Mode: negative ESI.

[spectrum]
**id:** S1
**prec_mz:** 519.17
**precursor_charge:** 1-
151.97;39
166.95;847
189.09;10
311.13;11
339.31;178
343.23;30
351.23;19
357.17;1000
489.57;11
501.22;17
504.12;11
Ion formula probably C22H31O14-. This scan alone may not settle the call. Retention 2381 s. Energy setting: 35.

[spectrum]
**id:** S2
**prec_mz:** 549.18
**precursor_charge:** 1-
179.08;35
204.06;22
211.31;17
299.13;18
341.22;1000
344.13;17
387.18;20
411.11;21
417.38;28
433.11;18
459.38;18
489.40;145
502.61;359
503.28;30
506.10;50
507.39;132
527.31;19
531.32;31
Ion formula probably C23H33O15-. This scan alone may not settle the call. Retention 2399 s. Energy setting: 35.

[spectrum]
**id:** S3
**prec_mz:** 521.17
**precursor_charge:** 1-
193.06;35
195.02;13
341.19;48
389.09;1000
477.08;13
Ion formula C25H29O12-; adduct and structure open. This scan alone may not settle the call. Retention 2403 s. Energy setting: 35.

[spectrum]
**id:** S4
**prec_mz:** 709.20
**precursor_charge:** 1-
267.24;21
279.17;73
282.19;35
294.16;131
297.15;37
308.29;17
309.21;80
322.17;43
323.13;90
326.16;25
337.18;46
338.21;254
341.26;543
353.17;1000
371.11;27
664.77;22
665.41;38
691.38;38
Ion formula probably C32H37O18-. This scan alone may not settle the call. Retention 2418 s. Energy setting: 35.

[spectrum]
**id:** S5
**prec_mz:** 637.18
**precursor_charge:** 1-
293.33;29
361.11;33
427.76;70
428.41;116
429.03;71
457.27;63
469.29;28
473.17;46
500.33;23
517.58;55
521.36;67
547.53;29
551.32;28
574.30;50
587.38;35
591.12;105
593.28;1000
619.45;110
Ion formula probably C29H33O16-. This scan alone may not settle the call. Retention 2433 s. Energy setting: 35.

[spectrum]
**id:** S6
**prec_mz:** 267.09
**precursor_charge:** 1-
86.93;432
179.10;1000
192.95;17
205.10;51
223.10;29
Ion formula C13H15O6-; adduct and structure open. This scan alone may not settle the call. Retention 2436 s. Energy setting: 35.

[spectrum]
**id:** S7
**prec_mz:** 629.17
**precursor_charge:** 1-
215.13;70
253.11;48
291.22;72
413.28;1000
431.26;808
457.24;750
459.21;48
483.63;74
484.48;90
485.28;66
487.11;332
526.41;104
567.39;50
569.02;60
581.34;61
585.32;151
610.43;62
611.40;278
Ion formula probably C27H33O17-. Another ion of the same compound would help confirm this. Retention 2439 s. Energy setting: 35.

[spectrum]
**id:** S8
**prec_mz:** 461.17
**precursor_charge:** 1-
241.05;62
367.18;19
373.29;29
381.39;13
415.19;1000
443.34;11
Ion formula probably C18H30NaO12-. Another ion of the same compound would help confirm this. Retention 2451 s. Energy setting: 35.

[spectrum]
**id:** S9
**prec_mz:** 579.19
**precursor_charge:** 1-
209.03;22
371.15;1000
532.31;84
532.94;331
Ion formula probably C24H35O16-. This scan alone may not settle the call. Retention 2468 s. Energy setting: 35.

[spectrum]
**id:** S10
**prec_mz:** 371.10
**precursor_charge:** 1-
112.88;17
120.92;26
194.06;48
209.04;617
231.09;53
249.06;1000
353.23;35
Ion formula probably C16H19O10-. This scan alone may not settle the call. Retention 2469 s. Energy setting: 35.

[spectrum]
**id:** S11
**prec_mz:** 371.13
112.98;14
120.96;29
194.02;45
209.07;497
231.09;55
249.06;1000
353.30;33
Ion formula probably C17H23O9-. This scan alone may not settle the call. The spectrum may be mixed. Retention 2474 s. Energy setting: 35.

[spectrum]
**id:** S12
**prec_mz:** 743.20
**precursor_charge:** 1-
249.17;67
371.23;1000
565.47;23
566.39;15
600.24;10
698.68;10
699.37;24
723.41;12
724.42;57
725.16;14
Ion formula probably C32H39O20-. This scan alone may not settle the call. Retention 2477 s. Energy setting: 35.

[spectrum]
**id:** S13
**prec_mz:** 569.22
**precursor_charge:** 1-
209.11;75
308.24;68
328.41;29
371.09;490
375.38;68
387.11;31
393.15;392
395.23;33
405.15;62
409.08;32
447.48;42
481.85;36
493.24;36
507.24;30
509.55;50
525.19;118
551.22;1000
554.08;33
Ion formula probably C27H37O13-. This scan alone may not settle the call. Retention 2480 s. Energy setting: 35.

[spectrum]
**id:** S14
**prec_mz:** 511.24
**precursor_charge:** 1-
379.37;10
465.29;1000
Ion formula probably C22H39O13-. This scan alone may not settle the call. Retention 2482 s. Energy setting: 35.

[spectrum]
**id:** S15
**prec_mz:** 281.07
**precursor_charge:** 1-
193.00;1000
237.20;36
Ion formula probably C13H13O7-. This scan alone may not settle the call. Retention 2486 s. Energy setting: 35.

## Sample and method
Listed for the study as a whole: Petroselinum crispum, blank sample
Mass spectrometer: LTQ-FT (Thermo Fisher Scientific)
Sample metadata: cultivar: Paramount; treatment: cultivation shelf grown; tissue: root
Study: LC-MS analysis of parsley
